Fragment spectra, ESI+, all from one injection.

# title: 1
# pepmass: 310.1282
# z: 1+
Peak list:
70.066 [7] [C4H8N+] 116.071 [93] [C5H10NO2+] 195.065 [31] [C10H11O4+] 310.128 [100] [C15H20NO6+ (precursor)]
END
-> Ion C15H20NO6+, likely [M+H]+ of C15H19NO6; structure open. (p = 0.86). Retention 82 s.

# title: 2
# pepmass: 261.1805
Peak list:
58.066 [1] 61.040 [3] 72.081 [2] 84.081 [6] [C5H10N+] 85.084 [2]
86.097 [3] 100.112 [1] 104.107 [5] [C5H14NO+] 116.071 [2] 118.086 [22] [C5H12NO2+]
129.074 [1] 144.102 [100] [C7H14NO2+] 213.123 [3] 214.126 [1] 215.105 [2]
215.127 [9] [C11H19O4+ (loss of CH6N2)] 243.101 [1] 261.181 [8] [C12H25N2O4+ (precursor)]
END
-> Ion formula probably C12H25N2O4+. (p = 0.52). Retention 58 s.

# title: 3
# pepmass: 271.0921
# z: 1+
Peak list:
84.045 [7] [C4H6NO+] 113.964 [1] 114.055 [9] [C5H8NO2+] 128.071 [2] 130.050 [100] [C5H8NO3+]
142.050 [22] [C6H8NO3+] 201.980 [1] 219.967 [1] 225.123 [1] 229.975 [3]
247.961 [2] 253.082 [1] 271.092 [12] [C11H15N2O6+ (precursor)]
END
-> Tentatively O=C(O)C1CCC(=O)N1CN1C(=O)CCC1C(=O)O (C11H14N2O6, [M+H]+). (p = 0.58). Retention 62 s.
Possible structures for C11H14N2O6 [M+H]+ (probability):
- O=C(O)C1CCC(=O)N1CN1C(=O)CCC1C(=O)O (58%)
- O=C1CCC(C(=O)OCOC(=O)C2CCC(=O)N2)N1 (9%)
- none of these (33%)

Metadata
Source: Solanum
Mass spectrometer: Q Exactive Plus
Preparation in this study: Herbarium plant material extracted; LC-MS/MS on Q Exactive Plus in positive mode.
Material: herbarium plant specimen
Method: positive mode, Q Exactive Plus
Project: RFA Herbarium Solanum samples 2018
